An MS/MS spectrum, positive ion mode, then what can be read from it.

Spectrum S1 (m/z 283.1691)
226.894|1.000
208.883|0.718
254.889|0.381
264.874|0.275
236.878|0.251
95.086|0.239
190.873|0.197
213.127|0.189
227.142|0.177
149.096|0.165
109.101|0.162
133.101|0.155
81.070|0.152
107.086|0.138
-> Ion formula probably C19H23O2+. Some main peaks are unassigned, so the spectrum may be mixed. Elutes at 13.9 min.

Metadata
Source given for the study: environmental samples
Acquired on: Q Exactive HF
Preparation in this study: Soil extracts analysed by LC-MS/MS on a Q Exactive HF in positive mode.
Material: forest soil
Method: positive mode LC-MS/MS, Q Exactive HF
Setting: forest
Study: Tuebingen Forest Soil Meta-Metabolome
